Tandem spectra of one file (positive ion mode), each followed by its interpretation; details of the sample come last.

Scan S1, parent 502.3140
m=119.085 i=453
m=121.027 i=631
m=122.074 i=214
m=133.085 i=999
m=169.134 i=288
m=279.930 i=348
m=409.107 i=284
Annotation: Best ion formula, uncertain: C29H44NO6+. Confidence 0.51. Observed at 271 s.
Assigned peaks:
119.085 = C9H11+
121.027 = C7H5O2+

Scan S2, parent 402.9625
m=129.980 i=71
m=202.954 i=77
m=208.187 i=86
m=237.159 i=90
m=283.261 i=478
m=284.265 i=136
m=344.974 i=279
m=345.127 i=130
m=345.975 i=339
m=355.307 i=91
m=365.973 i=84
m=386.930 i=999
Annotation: Reads as inorganic or metal-containing ion. This scan alone may not settle the call. Confidence 0.77. Observed at 274 s.

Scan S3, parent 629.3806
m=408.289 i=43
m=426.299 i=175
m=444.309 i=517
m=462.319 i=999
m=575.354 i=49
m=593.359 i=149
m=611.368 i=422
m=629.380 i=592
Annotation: Formula candidates: C32H57N2O8S+ (score 0.23, explains 72%). Mass differences fit 2 H2O to 593.359. Observed at 277 s.

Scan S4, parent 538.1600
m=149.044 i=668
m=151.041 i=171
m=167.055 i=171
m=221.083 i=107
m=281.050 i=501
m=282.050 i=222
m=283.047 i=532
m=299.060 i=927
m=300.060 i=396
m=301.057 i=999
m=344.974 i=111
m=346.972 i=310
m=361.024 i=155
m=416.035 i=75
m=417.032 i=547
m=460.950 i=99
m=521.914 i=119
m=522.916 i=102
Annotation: Fragments with one fitting formula: 149.044 C5H9O5+. Observed at 283 s.

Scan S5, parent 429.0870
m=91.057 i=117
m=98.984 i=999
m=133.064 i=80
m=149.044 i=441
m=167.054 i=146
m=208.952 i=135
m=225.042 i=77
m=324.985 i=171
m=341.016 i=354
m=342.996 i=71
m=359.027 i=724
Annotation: Reads as siloxane background ion. Confidence 0.95. Observed at 285 s.

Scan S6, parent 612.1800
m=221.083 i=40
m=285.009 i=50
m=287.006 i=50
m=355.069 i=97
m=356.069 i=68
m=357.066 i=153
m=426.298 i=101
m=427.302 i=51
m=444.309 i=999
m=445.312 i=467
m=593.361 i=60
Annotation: Reads as siloxane background ion. This scan alone may not settle the call. Confidence 0.93. Observed at 289 s.

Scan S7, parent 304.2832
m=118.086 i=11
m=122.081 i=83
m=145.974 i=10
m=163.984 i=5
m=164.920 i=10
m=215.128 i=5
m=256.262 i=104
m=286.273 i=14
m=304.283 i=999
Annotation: Tentatively N,N-bis(2-hydroxyethyl)tridecan-1-amine oxide, CCCCCCCCCCCCC[N+]([O-])(CCO)CCO or a related isomer (C17H37NO3, [M+H]+). Class: Organonitrogen compounds. Confidence 0.52. Observed at 294 s.
Assigned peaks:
118.086 = C5H12NO2+
122.081 = C4H12NO3+
256.262 = C16H34NO+
286.273 = C17H36NO2+
304.283 = C17H38NO3+ precursor
Structure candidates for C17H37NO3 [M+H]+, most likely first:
N,N-bis(2-hydroxyethyl)tridecan-1-amine oxide, CCCCCCCCCCCCC[N+]([O-])(CCO)CCO: 0.39
none of these: 0.61

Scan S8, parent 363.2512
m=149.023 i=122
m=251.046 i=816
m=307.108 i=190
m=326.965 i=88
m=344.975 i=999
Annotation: Best ion formula, uncertain: C22H35O4+. Some main peaks are unassigned, so the spectrum may be mixed. Observed at 295 s.

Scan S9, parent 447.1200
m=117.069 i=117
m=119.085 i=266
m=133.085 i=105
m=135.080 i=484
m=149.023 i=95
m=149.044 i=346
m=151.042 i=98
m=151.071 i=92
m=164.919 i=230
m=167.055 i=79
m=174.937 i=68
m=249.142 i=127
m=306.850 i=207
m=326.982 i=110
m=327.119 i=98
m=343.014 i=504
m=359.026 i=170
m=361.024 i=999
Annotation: Formula candidates: C21H23N2O7S+ (score 0.50, explains 68%). Fragments with one fitting formula: 135.080 C9H11O+, 133.085 C6H13O3+, 119.085 C9H11+, 117.069 C9H9+. Observed at 297 s.

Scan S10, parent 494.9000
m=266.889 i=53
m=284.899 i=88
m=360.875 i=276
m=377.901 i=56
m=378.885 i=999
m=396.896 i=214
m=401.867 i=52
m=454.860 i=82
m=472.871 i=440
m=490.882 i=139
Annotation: Reads as inorganic or metal-containing ion. Confidence 0.80. Observed at 313 s.

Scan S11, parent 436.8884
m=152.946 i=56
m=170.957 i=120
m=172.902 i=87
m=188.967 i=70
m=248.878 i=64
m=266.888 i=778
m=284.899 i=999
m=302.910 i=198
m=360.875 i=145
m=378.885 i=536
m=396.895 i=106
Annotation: Reads as inorganic or metal-containing ion. Confidence 0.80. Observed at 315 s.

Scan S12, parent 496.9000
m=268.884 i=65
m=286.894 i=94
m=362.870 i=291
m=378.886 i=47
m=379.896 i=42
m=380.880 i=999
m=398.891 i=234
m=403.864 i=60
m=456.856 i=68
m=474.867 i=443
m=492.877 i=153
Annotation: Reads as inorganic or metal-containing ion. Confidence 0.80. Observed at 321 s.

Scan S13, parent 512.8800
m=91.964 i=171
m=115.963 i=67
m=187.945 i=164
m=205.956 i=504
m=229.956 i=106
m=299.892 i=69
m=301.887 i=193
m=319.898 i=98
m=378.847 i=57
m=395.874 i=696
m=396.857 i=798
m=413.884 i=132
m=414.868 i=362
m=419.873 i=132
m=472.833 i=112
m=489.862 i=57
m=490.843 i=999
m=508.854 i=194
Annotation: Reads as inorganic or metal-containing ion. Confidence 0.80. Observed at 323 s.

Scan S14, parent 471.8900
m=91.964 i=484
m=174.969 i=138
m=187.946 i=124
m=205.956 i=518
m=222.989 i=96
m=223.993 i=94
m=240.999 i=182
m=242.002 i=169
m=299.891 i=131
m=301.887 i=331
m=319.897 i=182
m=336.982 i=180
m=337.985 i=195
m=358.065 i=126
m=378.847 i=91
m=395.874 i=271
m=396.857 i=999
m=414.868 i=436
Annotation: Reads as inorganic or metal-containing ion. Confidence 0.80. Observed at 329 s.

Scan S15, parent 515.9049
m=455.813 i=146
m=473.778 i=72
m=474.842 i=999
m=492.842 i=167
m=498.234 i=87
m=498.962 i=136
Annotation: Reads as inorganic or metal-containing ion. This scan alone may not settle the call. Confidence 0.78. Observed at 331 s.

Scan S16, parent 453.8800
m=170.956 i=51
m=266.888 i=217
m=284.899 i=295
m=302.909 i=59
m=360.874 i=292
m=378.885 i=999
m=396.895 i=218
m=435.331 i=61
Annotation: Reads as inorganic or metal-containing ion. Confidence 0.80. Observed at 331 s.

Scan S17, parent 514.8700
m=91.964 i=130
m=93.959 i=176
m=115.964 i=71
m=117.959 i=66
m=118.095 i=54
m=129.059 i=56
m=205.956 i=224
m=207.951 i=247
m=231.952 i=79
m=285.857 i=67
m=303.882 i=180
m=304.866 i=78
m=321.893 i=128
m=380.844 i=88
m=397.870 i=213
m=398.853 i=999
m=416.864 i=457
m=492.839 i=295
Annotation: Reads as inorganic or metal-containing ion. Confidence 0.80. Observed at 337 s.

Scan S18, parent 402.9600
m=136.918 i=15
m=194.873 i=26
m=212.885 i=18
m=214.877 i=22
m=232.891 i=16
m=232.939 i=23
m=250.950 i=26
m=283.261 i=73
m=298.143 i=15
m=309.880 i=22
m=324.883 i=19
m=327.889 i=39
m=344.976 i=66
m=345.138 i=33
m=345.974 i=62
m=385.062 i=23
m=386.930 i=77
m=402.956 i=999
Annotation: Reads as inorganic or metal-containing ion. Confidence 0.65. Observed at 371 s.

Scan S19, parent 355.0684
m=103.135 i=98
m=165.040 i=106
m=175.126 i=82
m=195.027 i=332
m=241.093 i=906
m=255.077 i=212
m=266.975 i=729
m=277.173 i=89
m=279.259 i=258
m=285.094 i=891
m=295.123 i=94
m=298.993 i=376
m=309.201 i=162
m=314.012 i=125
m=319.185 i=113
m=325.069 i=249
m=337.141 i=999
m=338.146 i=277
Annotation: Reads as siloxane background ion. This scan alone may not settle the call. Confidence 0.93. Observed at 380 s.

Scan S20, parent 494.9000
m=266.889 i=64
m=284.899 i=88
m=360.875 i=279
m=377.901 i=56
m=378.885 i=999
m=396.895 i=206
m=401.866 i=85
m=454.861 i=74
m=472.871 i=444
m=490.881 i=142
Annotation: Reads as inorganic or metal-containing ion. Confidence 0.80. Observed at 387 s.

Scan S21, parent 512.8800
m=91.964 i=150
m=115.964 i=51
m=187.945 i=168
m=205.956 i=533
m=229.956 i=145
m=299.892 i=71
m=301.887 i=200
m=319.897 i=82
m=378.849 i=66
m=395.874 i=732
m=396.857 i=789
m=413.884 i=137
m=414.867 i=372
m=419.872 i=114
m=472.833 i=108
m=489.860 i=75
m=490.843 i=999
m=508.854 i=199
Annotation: Reads as inorganic or metal-containing ion. Confidence 0.80. Observed at 394 s.

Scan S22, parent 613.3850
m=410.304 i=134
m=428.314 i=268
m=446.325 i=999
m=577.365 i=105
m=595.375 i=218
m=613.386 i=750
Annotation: Best ion formula, uncertain: C32H57N2O7S+. Class: Steroids and steroid derivatives. Confidence 0.90. Observed at 406 s.
Assigned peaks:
428.314 = C27H42NO3+
446.325 = C27H44NO4+
577.365 = C32H53N2O5S+
595.375 = C32H55N2O6S+
613.386 = C32H57N2O7S+ precursor

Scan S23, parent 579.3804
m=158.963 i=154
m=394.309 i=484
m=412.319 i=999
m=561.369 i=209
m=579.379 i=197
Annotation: Best ion formula, uncertain: C32H55N2O5S+. Confidence 0.51. Observed at 423 s.
Assigned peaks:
394.309 = C27H40NO+
412.319 = C27H42NO2+
561.369 = C32H53N2O4S+
579.379 = C32H55N2O5S+ precursor

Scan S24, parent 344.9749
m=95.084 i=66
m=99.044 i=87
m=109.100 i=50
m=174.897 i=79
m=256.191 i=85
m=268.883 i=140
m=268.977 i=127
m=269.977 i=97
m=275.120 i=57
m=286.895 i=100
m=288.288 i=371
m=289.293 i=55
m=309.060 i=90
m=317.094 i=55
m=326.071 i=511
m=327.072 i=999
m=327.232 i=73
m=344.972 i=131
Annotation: Fragments with one fitting formula: 99.044 C5H7O2+, 95.084 C7H11+. Observed at 427 s.

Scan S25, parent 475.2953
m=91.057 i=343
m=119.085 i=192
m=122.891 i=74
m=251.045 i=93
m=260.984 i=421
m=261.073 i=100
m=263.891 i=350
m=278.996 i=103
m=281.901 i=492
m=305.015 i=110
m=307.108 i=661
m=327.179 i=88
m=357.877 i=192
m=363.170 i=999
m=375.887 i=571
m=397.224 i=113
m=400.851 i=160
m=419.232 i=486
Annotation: Likely formula C28H43O4P ([M+H]+, ion C28H44O4P+). Observed at 433 s.

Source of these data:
Organism: Homo sapiens
Mass spectrometer: LTQ Orbitrap Velos
Preparation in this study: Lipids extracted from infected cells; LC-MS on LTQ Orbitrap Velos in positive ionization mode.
Treatment: icSARS-CoV delta ORF6 mutant infection
Strain: 2B4
Time: 36 h post-infection
Material: cells
Method: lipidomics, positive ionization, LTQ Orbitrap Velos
Dose: MOI 5
Study: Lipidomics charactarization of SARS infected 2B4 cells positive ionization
